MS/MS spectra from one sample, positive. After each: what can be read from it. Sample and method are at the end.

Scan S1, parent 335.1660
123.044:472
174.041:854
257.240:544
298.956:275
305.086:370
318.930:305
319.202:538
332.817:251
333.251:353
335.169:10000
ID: Ion formula C13H28NaO8+; adduct and structure open. Another ion of the same compound would help confirm this. RT 2.0 min.

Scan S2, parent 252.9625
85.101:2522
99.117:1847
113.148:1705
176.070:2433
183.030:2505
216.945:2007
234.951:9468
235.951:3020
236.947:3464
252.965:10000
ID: Likely inorganic or metal-containing ion. A better scan would help confirm this. Confidence 0.78. RT 2.0 min.

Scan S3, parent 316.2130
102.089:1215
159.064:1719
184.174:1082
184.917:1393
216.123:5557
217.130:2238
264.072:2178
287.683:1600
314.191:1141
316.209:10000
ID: [M+H]+ of C16H29NO5; best candidate, uncertain: COC(=O)CCC(=O)OCCN1C(C)(C)CC(O)CC1(C)C. RT 2.0 min.

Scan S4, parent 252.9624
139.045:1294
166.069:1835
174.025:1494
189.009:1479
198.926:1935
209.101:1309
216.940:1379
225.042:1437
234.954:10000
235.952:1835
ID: Likely inorganic or metal-containing ion. A better scan would help confirm this. Confidence 0.78. RT 2.0 min.

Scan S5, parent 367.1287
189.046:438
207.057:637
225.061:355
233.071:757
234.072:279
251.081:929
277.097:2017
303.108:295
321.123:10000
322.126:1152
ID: Formula candidates: C18H18F3N2O3+ 0.12. Neutral losses: CH2O2 to 321.123. RT 2.1 min.

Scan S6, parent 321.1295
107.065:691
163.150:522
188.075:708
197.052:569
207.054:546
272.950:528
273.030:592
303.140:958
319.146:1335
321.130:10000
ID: Small ions: 163.150 C12H19+. RT 2.1 min.

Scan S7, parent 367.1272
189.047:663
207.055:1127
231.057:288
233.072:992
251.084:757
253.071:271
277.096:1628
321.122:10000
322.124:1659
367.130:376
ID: Formula candidates: C18H18F3N2O3+ 0.20. Neutral losses: CH2O2 to 321.122. RT 2.1 min.

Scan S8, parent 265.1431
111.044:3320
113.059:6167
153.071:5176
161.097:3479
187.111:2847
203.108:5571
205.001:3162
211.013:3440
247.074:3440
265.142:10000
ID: Best ion formula, uncertain: C15H21O4+. RT 2.1 min.

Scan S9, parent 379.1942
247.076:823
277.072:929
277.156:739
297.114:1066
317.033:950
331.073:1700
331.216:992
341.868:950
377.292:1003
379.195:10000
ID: Best ion formula, uncertain: C15H32NaO9+. Another ion of the same compound would help confirm this. RT 2.2 min.

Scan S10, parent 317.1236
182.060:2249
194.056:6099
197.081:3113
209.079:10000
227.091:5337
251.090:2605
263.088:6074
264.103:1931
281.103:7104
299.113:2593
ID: Best ion formula, uncertain: C14H21O8+. Confidence 0.59. RT 2.3 min.
Assigned peaks: 299.113 C14H19O7+ (H2O lost); 281.103 C14H17O6+ (2 H2O lost); 251.090 C13H15O5+ (CH6O3 lost); 227.091 C11H15O5+ (C3H6O3 lost); 209.079 C11H13O4+; 197.081 C10H13O4+

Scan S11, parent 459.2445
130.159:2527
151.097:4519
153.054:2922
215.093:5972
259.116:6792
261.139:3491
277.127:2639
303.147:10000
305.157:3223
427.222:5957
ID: Neutral losses: CH4O to 427.222. Small ions: 130.159 C8H20N+. RT 2.3 min.

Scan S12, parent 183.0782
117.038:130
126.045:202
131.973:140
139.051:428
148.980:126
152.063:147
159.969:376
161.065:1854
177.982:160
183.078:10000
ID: Likely inorganic or metal-containing ion. A better scan would help confirm this. Confidence 0.76. RT 2.3 min.

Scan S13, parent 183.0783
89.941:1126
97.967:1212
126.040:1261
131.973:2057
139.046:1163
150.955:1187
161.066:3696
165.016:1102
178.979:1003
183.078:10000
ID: Likely inorganic or metal-containing ion. A better scan would help confirm this. Confidence 0.78. RT 2.3 min.

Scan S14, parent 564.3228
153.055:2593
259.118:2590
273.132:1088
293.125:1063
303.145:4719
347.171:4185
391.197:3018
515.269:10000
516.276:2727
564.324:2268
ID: Formula candidates: C29H46N3O8+ 0.09. RT 2.5 min.

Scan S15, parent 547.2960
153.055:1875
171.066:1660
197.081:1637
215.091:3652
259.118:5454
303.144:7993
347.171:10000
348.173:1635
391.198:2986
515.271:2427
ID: Neutral losses: CH4O to 515.271. RT 2.5 min.

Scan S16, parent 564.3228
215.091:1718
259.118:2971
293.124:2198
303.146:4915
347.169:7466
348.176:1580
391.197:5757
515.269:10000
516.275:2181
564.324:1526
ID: Formula candidates: C29H46N3O8+ 0.09. RT 2.5 min.

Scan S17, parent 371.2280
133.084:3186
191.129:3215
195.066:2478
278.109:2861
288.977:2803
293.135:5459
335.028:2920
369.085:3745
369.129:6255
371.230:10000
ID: Ion formula C16H35O9+; adduct and structure open. A better scan would help confirm this. Much of the strong signal is not assigned to this ion. RT 2.5 min.

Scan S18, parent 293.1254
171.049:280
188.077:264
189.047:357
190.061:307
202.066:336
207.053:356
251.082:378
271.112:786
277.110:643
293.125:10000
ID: No confident match or formula. RT 2.5 min.

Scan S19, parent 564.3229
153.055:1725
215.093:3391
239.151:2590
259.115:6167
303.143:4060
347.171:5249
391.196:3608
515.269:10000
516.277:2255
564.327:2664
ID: Formula candidates: C27H50NO9S+ 0.18. RT 2.5 min.

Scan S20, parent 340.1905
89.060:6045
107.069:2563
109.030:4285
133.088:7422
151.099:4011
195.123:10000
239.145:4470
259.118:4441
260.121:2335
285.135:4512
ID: Small ions: 107.069 C4H11O3+, 89.060 C4H9O2+. RT 2.8 min.

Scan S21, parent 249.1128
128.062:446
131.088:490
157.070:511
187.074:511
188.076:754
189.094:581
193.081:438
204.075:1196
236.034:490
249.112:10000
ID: Best ion formula, uncertain: C14H17O4+. A better scan would help confirm this. RT 2.9 min.

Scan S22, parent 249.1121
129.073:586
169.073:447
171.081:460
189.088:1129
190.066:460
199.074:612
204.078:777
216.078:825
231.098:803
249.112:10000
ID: Best ion formula, uncertain: C14H17O4+. A better scan would help confirm this. RT 2.9 min.

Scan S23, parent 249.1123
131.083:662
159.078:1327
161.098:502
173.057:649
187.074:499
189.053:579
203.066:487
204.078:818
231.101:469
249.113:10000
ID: Best ion formula, uncertain: C14H17O4+. RT 2.9 min.

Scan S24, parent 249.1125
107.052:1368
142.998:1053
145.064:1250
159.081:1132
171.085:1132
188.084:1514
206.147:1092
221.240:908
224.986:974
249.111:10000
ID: Best ion formula, uncertain: C14H17O4+. RT 2.9 min.

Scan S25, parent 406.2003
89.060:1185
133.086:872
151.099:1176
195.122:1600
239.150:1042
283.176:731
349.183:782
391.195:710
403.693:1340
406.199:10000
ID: Small ions: 89.060 C4H9O2+. RT 3.0 min.

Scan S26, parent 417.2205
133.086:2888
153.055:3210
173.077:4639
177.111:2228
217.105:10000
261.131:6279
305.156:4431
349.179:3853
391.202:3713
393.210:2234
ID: No confident match or formula. RT 3.0 min.

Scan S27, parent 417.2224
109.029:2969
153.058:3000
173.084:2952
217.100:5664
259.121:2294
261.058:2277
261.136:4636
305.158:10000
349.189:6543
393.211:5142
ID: No confident match or formula. RT 3.0 min.

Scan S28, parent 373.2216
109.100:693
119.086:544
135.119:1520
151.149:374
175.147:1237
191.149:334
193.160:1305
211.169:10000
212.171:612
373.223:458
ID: [M+H]+ of C19H32O7; a weak lead is CC1=C(CCC(C)OC2OC(CO)C(O)C(O)C2O)C(C)(C)CC(=O)C1 or something close to it. Confidence 0.54. RT 3.1 min.
Ranked candidates for C19H32O7 [M+H]+: CC1=C(CCC(C)OC2OC(CO)C(O)C(O)C2O)C(C)(C)CC(=O)C1 54%; not listed 46%
Assigned peaks: 373.223 C19H33O7+ (precursor); 211.169 C13H23O2+; 193.160 C13H21O+; 175.147 C13H19+; 119.086 C9H11+; 109.100 C8H13+

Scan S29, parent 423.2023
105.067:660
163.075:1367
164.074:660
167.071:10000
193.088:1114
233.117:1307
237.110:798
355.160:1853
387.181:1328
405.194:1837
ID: Likely formula C22H30O8 ([M+H]+, ion C22H31O8+). Confidence 0.71. RT 3.1 min.
Ranked candidates for C22H30O8 [M+H]+: 5,5'-Dimethoxysecoisolariciresinol, COc1cc(CC(CO)C(CO)Cc2cc(OC)c(O)c(OC)c2)cc(OC)c1O 38%; not listed 62%
Assigned peaks: 405.194 C22H29O7+ (H2O lost); 387.181 C22H27O6+ (2 H2O lost); 237.110 C13H17O4+; 233.117 C14H17O3+; 193.088 C11H13O3+; 167.071 C9H11O3+; 163.075 C10H11O2+

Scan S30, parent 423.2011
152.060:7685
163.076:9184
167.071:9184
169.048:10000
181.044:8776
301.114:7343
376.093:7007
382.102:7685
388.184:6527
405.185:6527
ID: Ion formula C22H31O8+; adduct and structure open. A better scan would help confirm this. Much of the strong signal is not assigned to this ion. RT 3.2 min.

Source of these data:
Species: Homo sapiens
Acquired on: maXis
This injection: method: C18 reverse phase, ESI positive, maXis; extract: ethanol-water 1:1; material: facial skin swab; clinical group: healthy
Title: Shiseido skin samples
